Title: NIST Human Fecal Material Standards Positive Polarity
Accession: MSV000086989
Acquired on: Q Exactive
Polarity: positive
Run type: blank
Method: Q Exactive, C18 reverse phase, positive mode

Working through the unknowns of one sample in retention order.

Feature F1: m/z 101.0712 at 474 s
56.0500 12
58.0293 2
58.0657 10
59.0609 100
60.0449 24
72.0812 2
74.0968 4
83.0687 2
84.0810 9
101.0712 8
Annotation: Ion C4H9N2O+, likely [M+H]+ of C4H8N2O; structure open. Confidence 0.81.
Annotated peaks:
  56.0500 C3H6N+ (CH3NO lost)
  58.0657 C3H8N+ (HNCO lost)
  59.0609 C2H7N2+ (C2H2O lost)
  60.0449 C2H6NO+ (C2H3N lost)
  101.0712 precursor

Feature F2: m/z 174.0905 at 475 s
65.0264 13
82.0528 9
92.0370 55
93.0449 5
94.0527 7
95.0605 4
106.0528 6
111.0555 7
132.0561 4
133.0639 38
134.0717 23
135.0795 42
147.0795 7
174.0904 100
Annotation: Losses from the precursor: HCN to 147.0795. Low-mass fragments fit 134.0717 C7H8N3+, 132.0561 C7H6N3+.

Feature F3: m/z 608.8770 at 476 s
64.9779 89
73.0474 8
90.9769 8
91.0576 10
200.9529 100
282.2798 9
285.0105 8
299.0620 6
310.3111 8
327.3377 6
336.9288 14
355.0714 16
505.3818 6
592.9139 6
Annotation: Likely inorganic or metal-containing ion. Confidence 0.80.

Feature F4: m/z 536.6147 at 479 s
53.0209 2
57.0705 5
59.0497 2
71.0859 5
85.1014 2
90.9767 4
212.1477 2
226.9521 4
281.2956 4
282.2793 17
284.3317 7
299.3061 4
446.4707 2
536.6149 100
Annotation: Low-mass fragments fit 85.1014 C6H13+, 71.0859 C5H11+, 59.0497 C3H7O+, 57.0705 C4H9+.

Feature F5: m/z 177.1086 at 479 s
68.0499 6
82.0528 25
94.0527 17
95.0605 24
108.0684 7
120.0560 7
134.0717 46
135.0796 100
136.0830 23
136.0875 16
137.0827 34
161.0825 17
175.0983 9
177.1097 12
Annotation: No confident match or formula.

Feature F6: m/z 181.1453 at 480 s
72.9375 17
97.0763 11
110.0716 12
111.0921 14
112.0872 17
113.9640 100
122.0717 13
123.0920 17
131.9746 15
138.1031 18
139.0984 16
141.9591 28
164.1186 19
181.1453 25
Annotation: Ion formula probably C9H17N4+. Another ion of the same compound would help confirm this. Some main peaks are unassigned, so the spectrum may be mixed.

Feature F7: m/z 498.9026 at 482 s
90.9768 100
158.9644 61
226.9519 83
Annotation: Probably not a sample metabolite as such: salt cluster ion, C7H3O10F6Na6+. Confidence 0.96.

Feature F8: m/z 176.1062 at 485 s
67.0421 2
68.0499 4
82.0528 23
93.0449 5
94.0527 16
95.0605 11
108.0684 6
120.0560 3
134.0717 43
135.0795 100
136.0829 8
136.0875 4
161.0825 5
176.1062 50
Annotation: Low-mass fragments fit 161.0825 C8H9N4+, 134.0717 C7H8N3+.

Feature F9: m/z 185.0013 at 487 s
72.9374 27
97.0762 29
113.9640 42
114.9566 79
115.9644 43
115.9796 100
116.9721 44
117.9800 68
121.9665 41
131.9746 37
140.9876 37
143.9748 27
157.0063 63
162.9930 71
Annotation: Losses from the precursor: CO to 157.0063.

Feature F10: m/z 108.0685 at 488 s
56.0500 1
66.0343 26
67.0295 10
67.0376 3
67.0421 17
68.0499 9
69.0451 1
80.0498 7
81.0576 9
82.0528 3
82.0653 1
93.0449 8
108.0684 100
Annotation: Losses from the precursor: HCN to 81.0576. Low-mass fragments fit 93.0449 C5H5N2+, 80.0498 C5H6N+, 68.0499 C4H6N+, 67.0295 C3H3N2+, 66.0343 C4H4N+.

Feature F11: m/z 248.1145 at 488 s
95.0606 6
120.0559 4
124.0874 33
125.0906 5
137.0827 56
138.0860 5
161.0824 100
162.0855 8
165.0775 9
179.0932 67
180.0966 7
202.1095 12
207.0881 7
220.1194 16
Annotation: Ion formula probably C11H14N5O2+. Confidence 0.61.
Annotated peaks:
  95.0606 C5H7N2+
  124.0874 C6H10N3+
  137.0827 C6H9N4+
  161.0824 C8H9N4+ (C3H5NO2 lost)
  165.0775 C7H9N4O+ (C4H5NO lost)
  179.0932 C8H11N4O+ (C3H3NO lost)
  202.1095 C10H12N5+ (CH2O2 lost)
  207.0881 C9H11N4O2+ (C2H3N lost)
  220.1194 C10H14N5O+ (CO lost)

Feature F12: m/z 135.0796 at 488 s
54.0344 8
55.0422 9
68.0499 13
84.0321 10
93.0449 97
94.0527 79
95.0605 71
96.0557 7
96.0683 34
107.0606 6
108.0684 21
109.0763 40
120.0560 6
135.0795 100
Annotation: Losses from the precursor: HCN to 108.0684. Low-mass fragments fit 120.0560 C6H6N3+, 107.0606 C6H7N2+, 96.0557 C4H6N3+, 95.0605 C5H7N2+, 93.0449 C5H5N2+, 68.0499 C4H6N+.

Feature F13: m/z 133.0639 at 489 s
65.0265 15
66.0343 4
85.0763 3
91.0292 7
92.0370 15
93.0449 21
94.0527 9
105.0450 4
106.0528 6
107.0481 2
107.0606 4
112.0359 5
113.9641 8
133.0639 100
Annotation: Losses from the precursor: HCN to 106.0528. Low-mass fragments fit 105.0450 C6H5N2+, 93.0449 C5H5N2+, 91.0292 C5H3N2+, 66.0343 C4H4N+.

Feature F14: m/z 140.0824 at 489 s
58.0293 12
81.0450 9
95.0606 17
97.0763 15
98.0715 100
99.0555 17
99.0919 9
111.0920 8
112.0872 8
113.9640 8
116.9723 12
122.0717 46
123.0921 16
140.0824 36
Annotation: Ion C6H10N3O+, likely [M+H]+ of C6H9N3O; structure open. Confidence 0.84.
Annotated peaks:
  58.0293 C2H4NO+ (C4H6N2 lost)
  81.0450 C4H5N2+ (C2H5NO lost)
  95.0606 C5H7N2+ (CH3NO lost)
  97.0763 C5H9N2+ (HNCO lost)
  98.0715 C4H8N3+ (C2H2O lost)
  99.0555 C4H7N2O+ (C2H3N lost)
  112.0872 C5H10N3+ (CO lost)
  122.0717 C6H8N3+ (H2O lost)
  140.0824 precursor

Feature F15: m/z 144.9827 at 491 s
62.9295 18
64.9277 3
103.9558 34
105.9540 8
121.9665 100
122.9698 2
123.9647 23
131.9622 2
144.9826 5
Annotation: Likely inorganic or metal-containing ion. Confidence 0.80.

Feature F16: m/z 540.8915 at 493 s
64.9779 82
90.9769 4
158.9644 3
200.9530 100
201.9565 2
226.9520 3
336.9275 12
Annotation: Likely inorganic or metal-containing ion. Confidence 0.80.

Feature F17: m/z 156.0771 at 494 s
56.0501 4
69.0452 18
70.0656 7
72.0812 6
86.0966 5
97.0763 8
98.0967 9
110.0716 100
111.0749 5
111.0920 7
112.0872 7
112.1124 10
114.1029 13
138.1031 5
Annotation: Tentatively histidine, NC(Cc1c[nH]cn1)C(=O)O (C6H9N3O2, [M+H]+). Confidence 0.63.
Possible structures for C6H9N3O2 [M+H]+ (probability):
  histidine, NC(Cc1c[nH]cn1)C(=O)O (63%)
  other (37%)
Annotated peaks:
  56.0501 C3H6N+
  69.0452 C3H5N2+ (C3H5NO2 lost)
  70.0656 C4H8N+ (C2H2N2O2 lost)
  72.0812 C4H10N+ (C2N2O2 lost)
  97.0763 C5H9N2+ (CHNO2 lost)
  110.0716 C5H8N3+ (CH2O2 lost)
  112.0872 C5H10N3+ (CO2 lost)

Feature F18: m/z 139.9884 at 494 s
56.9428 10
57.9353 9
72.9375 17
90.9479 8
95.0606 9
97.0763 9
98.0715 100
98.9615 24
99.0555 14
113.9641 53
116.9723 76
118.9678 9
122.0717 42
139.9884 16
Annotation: Unassigned.

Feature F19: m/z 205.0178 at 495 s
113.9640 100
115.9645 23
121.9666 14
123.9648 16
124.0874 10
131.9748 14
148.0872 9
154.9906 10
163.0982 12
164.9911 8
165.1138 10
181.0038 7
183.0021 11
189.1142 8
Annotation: Probably not a sample metabolite as such: iron adduct ion, FeC7H9N4+. This scan alone may not settle the call. Confidence 0.75.

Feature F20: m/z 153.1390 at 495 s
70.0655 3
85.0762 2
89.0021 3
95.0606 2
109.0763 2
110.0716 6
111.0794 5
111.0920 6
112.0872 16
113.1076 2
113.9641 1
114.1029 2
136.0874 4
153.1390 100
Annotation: Ion formula probably C9H17N2+.

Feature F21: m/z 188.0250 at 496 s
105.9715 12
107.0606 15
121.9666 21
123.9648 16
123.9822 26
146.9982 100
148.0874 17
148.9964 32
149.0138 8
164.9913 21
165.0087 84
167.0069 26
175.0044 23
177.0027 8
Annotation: Probably not a sample metabolite as such: iron adduct ion, FeC5H12N2O2+. Confidence 0.65.

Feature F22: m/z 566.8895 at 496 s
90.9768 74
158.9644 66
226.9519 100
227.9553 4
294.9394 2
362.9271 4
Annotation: Likely inorganic or metal-containing ion. Confidence 0.80.

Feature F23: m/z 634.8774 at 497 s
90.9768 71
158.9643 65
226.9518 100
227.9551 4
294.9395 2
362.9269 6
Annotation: Likely inorganic or metal-containing ion. Confidence 0.80.

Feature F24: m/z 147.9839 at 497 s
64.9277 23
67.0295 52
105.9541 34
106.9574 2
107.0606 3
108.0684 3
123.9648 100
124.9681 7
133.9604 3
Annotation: Likely inorganic or metal-containing ion. This scan alone may not settle the call. Confidence 0.78.

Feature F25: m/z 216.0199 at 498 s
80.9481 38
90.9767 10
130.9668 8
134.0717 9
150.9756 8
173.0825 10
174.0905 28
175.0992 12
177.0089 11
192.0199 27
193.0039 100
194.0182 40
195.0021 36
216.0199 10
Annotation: No confident match or formula.

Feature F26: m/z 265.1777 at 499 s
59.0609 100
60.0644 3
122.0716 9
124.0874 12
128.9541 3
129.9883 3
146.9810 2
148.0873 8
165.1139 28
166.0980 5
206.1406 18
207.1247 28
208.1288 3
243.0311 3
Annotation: Tentative formulas, best first: C12H21N6O+, score 0.23. Low-mass fragments fit 165.1139 C8H13N4+, 148.0873 C8H10N3+, 124.0874 C6H10N3+, 122.0716 C6H8N3+, 59.0609 C2H7N2+.

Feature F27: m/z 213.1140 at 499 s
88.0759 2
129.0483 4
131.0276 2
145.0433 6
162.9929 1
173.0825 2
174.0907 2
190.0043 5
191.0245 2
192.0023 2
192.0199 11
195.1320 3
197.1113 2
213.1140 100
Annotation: Ion formula probably C12H13N4+. Another ion of the same compound would help confirm this.

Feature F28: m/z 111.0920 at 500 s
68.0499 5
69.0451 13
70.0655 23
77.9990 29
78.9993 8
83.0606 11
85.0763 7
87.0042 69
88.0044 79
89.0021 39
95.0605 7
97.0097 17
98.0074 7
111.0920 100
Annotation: The ion is C6H11N2+. This scan alone may not settle the call. Some main peaks are unassigned, so the spectrum may be mixed.

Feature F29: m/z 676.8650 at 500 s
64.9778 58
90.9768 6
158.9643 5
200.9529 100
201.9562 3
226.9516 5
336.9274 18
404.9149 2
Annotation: Likely inorganic or metal-containing ion. Confidence 0.80.
